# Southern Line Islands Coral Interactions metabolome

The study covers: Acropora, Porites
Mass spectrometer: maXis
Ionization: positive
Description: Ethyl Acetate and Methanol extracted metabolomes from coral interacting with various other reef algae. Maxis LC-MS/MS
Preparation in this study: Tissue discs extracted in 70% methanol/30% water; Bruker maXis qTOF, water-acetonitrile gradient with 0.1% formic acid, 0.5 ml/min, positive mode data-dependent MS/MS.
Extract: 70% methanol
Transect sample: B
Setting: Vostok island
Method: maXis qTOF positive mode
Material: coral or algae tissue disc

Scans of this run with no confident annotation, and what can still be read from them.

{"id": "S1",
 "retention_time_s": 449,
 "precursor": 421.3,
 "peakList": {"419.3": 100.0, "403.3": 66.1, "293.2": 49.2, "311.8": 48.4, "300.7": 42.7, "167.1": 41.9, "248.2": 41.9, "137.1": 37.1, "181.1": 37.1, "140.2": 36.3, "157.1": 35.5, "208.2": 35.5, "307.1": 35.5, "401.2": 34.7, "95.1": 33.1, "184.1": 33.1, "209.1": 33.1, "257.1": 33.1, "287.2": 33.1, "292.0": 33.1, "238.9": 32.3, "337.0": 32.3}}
Best ion formula, uncertain: C26H45O4+.

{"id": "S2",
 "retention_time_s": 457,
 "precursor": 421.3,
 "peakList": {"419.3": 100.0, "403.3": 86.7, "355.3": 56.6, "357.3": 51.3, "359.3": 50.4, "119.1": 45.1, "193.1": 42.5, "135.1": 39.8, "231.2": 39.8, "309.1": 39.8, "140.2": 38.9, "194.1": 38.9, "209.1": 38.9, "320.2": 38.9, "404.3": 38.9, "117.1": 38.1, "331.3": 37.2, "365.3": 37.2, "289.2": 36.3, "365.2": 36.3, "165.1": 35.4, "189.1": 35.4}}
Best ion formula, uncertain: C26H45O4+.

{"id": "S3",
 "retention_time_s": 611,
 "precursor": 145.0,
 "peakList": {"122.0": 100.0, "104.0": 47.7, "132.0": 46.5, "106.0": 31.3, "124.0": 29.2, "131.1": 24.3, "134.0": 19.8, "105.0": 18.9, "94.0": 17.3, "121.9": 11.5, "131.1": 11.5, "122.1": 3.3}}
Likely inorganic or metal-containing ion.

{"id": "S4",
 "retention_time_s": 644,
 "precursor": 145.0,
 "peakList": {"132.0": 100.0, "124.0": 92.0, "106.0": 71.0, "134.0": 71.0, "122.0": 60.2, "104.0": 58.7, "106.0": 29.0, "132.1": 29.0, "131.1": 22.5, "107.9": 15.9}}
Likely inorganic or metal-containing ion.
